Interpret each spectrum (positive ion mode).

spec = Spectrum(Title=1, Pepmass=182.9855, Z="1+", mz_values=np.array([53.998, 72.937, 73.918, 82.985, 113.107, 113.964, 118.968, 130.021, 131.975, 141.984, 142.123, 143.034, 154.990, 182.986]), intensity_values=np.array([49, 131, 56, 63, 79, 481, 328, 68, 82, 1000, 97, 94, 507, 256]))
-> Likely inorganic or metal-containing ion. (p = 0.80). Retention time: 6.2 min.

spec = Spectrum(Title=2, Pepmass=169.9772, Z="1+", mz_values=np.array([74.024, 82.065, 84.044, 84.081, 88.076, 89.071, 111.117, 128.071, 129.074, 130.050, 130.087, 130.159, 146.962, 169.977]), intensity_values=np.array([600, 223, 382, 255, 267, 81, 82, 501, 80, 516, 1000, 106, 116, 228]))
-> Fragments with one fitting formula: 74.024 C2H4NO2+. Retention time: 6.2 min.

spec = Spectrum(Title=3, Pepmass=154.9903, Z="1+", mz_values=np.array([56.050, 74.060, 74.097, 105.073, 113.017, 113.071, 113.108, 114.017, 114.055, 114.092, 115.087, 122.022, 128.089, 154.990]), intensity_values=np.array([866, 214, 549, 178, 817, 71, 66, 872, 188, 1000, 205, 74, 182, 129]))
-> No confident match or formula. Retention time: 6.3 min.

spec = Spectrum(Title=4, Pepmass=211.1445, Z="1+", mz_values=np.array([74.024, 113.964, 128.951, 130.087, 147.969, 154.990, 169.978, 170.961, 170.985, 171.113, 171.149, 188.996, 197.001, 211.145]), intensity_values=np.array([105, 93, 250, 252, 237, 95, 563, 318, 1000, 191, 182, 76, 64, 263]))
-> Fragments with one fitting formula: 171.149 C9H19N2O+, 171.113 C8H15N2O2+, 130.087 C6H12NO2+, 74.024 C2H4NO2+. Retention time: 6.3 min.

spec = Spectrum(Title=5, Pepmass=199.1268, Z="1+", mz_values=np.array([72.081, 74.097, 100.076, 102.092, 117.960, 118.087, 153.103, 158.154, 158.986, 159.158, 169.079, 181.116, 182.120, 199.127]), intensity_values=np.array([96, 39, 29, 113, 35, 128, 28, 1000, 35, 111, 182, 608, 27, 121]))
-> Neutral losses: H2O to 181.116. Fragments with one fitting formula: 72.081 C4H10N+. Retention time: 6.3 min.

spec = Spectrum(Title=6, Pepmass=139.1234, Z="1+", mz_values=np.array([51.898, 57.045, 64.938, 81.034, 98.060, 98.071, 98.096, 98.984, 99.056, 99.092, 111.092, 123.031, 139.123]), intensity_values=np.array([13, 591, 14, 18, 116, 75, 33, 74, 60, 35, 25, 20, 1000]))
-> Tentative composition C8H15N2+. (p = 0.57). Retention time: 6.3 min.
Fragment ions: m/z 57.045 C2H5N2+ (loss of C6H10); m/z 98.096 C6H12N+ (loss of C2H3N); m/z 99.092 C5H11N2+ (loss of C3H4); m/z 111.092 C6H11N2+ (loss of C2H4); m/z 139.123 precursor

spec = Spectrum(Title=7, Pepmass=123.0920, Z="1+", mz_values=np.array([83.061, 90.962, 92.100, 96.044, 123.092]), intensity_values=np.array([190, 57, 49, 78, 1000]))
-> C7H11N2+; most likely C7H10N2 as [M+H]+. No structure assigned. A better scan would help confirm this. (p = 0.87). Retention time: 6.4 min.
Fragment ions: m/z 83.061 C4H7N2+ (loss of C3H4); m/z 123.092 precursor

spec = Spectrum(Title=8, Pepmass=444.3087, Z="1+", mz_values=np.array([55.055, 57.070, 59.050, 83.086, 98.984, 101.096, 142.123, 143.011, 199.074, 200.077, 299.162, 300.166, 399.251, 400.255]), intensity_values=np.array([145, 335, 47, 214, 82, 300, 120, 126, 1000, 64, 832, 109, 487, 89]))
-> C20H47NO7P+; most likely C20H43O7P as [M+NH4]+. No structure assigned. Likely class: Organic phosphoric acids and derivatives. (p = 0.88). Retention time: 6.4 min.
Fragment ions: m/z 55.055 C4H7+; m/z 57.070 C4H9+; m/z 59.050 C3H7O+; m/z 83.086 C6H11+; m/z 98.984 H4O4P+; m/z 101.096 C6H13O+; m/z 143.011 C2H8O5P+; m/z 199.074 C6H16O5P+; m/z 299.162 C12H28O6P+ (loss of C8H19NO); m/z 399.251 C18H40O7P+ (loss of C2H7N)

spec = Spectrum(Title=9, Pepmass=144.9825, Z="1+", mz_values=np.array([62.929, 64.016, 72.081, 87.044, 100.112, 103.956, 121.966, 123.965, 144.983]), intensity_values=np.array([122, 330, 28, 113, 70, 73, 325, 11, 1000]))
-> No confident match or formula. Retention time: 6.5 min.

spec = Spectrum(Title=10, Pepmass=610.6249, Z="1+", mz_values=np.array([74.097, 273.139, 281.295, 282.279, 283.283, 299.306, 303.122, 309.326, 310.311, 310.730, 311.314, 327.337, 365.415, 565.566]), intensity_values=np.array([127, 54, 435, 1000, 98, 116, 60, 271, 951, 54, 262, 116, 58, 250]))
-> Neutral losses: C2H7N to 565.566. Formula candidates: C38H80N3O2+ 0.61. The first would be C38H79N3O2 as [M+H]+. Under C38H80N3O2+: assigned ions: 565.566 C36H73N2O2+, 365.415 C26H53+, 327.337 C20H43N2O+, 310.311 C20H40NO+, 309.326 C20H41N2+, 299.306 C18H39N2O+, 282.279 C18H36NO+, 281.295 C18H37N2+, 74.097 C4H12N+. Retention time: 6.5 min.

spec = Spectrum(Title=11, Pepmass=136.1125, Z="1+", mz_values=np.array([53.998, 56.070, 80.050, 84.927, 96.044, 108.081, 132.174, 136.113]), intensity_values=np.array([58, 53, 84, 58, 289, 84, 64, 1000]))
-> Tentative composition C9H14N+. A better scan would help confirm this. Retention time: 6.5 min.

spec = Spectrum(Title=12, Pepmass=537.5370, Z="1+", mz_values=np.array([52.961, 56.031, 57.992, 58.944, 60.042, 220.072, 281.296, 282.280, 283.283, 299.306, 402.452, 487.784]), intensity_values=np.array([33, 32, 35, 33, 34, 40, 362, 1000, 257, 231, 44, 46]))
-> [M+H]+ of C34H68N2O2; a weak lead is N-[2-(hexadecanoylamino)ethyl]hexadecanamide, CCCCCCCCCCCCCCCC(=O)NCCNC(=O)CCCCCCCCCCCCCCC or something close to it. Likely class: Fatty Acyls. (p = 0.67). Retention time: 6.6 min.
Structure candidates for C34H68N2O2 [M+H]+, most likely first: N-[2-(hexadecanoylamino)ethyl]hexadecanamide, CCCCCCCCCCCCCCCC(=O)NCCNC(=O)CCCCCCCCCCCCCCC (0.67); none of these (0.33)
Fragment ions: m/z 281.296 C18H37N2+; m/z 282.280 C18H36NO+; m/z 299.306 C18H39N2O+

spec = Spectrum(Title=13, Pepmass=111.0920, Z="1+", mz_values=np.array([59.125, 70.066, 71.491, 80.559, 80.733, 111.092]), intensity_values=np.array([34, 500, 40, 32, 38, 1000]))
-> The ion is C6H11N2+. A better scan would help confirm this. (p = 0.97). Retention time: 6.7 min.
Fragment ions: m/z 70.066 C4H8N+ (loss of C2H3N); m/z 111.092 precursor

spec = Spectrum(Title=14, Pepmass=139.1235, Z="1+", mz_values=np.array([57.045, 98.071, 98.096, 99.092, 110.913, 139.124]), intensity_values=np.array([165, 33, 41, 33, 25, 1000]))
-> Tentative composition C8H15N2+. (p = 0.53). Retention time: 6.7 min.
Fragment ions: m/z 57.045 C2H5N2+ (loss of C6H10); m/z 98.096 C6H12N+ (loss of C2H3N); m/z 99.092 C5H11N2+ (loss of C3H4); m/z 139.124 precursor

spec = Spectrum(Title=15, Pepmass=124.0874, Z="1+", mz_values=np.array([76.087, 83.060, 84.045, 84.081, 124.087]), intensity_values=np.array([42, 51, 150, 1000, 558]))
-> Tentative composition C6H10N3+. (p = 0.89). Retention time: 6.7 min.
Structure candidates for C6H9N3 [M+H]+, most likely first: C=NC=C=NC(C)=NC (0.08); 2,3,5,6-tetrahydroimidazo[1,2-a]pyrimidine, C1=NC2=NCCN2CC1 (0.04); none of these (0.88)
Fragment ions: m/z 83.060 C4H7N2+ (loss of C2H3N); m/z 84.081 C5H10N+ (loss of CN2); m/z 124.087 precursor

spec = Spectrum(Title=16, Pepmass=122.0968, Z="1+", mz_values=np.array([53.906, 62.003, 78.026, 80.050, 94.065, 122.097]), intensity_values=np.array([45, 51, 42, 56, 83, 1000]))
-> C8H12N+; most likely C8H11N as [M+H]+. No structure assigned. (p = 0.78). Retention time: 6.7 min.
Structure candidates for C8H11N [M+H]+, most likely first: N-ethylaniline, CCNc1ccccc1 (0.28); 2-Ethylaniline, CCc1ccccc1N (0.07); 4-ethylaniline, CCc1ccc(N)cc1 (0.03); none of these (0.62)
Fragment ions: m/z 80.050 C5H6N+ (loss of C3H6); m/z 94.065 C6H8N+ (loss of C2H4); m/z 122.097 precursor

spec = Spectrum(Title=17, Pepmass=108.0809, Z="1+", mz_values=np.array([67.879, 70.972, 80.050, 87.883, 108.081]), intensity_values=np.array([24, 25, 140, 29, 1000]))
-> C7H10N+; most likely C7H9N as [M+H]+. No structure assigned. (p = 0.83). Retention time: 6.8 min.
Structure candidates, most likely first: 3-ethylpyridine, CCc1cccnc1 as [M+H]+ (0.28); 1-ethylpyridin-1-ium, CC[n+]1ccccc1 as [M]+ (0.07); none of these (0.65)
Fragment ions: m/z 80.050 C5H6N+ (loss of C2H4); m/z 108.081 precursor

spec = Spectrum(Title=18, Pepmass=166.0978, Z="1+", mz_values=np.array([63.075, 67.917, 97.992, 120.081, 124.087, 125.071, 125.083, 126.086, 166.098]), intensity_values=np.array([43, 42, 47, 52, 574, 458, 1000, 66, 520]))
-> The ion is C8H12N3O+. A better scan would help confirm this. (p = 0.97). Retention time: 6.8 min.
Fragment ions: m/z 124.087 C6H10N3+ (loss of C2H2O); m/z 125.071 C6H9N2O+ (loss of C2H3N); m/z 166.098 precursor

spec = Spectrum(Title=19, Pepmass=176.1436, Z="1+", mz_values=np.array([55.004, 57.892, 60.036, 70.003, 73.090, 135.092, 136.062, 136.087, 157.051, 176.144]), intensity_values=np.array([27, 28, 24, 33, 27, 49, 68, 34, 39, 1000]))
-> Tentative composition C12H18N+. A better scan would help confirm this. Retention time: 6.8 min.

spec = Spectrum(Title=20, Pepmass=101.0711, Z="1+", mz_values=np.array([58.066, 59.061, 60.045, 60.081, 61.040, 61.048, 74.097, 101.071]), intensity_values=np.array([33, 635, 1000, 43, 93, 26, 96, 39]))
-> Tentative composition C4H9N2O+. (p = 0.88). Retention time: 6.8 min.
Fragment ions: m/z 59.061 C2H7N2+ (loss of C2H2O); m/z 60.045 C2H6NO+ (loss of C2H3N); m/z 101.071 precursor

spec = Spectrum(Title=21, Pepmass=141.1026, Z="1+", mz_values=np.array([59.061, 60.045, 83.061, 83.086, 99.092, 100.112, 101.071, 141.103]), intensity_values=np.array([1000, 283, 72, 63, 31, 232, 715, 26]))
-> C7H13N2O+; most likely C7H12N2O as [M+H]+. No structure assigned. (p = 0.76). Retention time: 6.9 min.
Fragment ions: m/z 59.061 C2H7N2+ (loss of C5H6O); m/z 60.045 C2H6NO+ (loss of C5H7N); m/z 83.061 C4H7N2+ (loss of C3H6O); m/z 83.086 C6H11+ (loss of CH2N2O); m/z 101.071 C4H9N2O+ (loss of C3H4); m/z 141.103 precursor

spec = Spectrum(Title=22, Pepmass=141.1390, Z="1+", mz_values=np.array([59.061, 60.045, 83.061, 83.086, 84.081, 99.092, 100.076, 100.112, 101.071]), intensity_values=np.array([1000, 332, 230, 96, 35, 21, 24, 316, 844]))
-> Tentative composition C8H17N2+. The call may need more than this one scan. (p = 0.56). Retention time: 6.9 min.
Fragment ions: m/z 59.061 C2H7N2+ (loss of C6H10); m/z 83.061 C4H7N2+ (loss of C4H10); m/z 83.086 C6H11+ (loss of C2H6N2); m/z 100.112 C6H14N+ (loss of C2H3N)

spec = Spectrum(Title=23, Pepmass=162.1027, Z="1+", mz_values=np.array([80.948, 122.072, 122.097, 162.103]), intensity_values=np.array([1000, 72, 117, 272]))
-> The ion is C9H12N3+. A better scan would help confirm this. Some main peaks are unassigned, so the spectrum may be mixed. Retention time: 6.9 min.

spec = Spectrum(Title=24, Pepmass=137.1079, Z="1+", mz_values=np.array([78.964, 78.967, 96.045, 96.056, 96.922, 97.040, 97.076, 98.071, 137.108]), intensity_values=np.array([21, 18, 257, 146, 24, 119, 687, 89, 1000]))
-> Fragments with one fitting formula: 97.076 C5H9N2+. Retention time: 6.9 min.

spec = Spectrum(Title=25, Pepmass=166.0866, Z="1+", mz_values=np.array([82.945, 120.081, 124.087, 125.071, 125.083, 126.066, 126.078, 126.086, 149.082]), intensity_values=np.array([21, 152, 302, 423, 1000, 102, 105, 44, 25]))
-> C9H12NO2+; most likely C9H11NO2 as [M+H]+. No structure assigned. Retention time: 6.9 min.

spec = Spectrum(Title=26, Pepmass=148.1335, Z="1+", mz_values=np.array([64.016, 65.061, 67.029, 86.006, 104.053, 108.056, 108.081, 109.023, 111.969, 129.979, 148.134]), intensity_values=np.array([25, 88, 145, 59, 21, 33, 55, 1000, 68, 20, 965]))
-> No annotation. Retention time: 6.9 min.

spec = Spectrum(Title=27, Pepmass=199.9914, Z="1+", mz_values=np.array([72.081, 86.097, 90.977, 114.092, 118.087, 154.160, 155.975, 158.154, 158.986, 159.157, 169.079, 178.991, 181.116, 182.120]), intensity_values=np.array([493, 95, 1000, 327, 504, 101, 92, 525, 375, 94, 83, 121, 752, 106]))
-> No confident match or formula. Retention time: 7.0 min.

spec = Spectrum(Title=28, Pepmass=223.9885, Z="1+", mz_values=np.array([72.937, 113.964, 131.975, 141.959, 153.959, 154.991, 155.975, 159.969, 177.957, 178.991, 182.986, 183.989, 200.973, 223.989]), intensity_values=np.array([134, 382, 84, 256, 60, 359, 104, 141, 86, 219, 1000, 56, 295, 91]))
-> Likely inorganic or metal-containing ion. (p = 0.80). Retention time: 7.0 min.

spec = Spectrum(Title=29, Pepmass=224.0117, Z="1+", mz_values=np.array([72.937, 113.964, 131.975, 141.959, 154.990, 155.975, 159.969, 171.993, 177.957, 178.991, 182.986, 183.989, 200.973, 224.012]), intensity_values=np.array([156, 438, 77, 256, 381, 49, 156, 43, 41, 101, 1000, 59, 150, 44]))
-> Likely inorganic or metal-containing ion. (p = 0.80). Retention time: 7.0 min.

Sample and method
Sample origin: Staphylococcus aureus
MS platform: Q Exactive
Preparation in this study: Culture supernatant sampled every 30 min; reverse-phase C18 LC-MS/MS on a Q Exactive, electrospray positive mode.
This injection: material: culture supernatant; time: 90 min; strain: USA300; method: C18 reverse phase, positive ESI, Q Exactive; medium: RPMI + 10% LB
Study: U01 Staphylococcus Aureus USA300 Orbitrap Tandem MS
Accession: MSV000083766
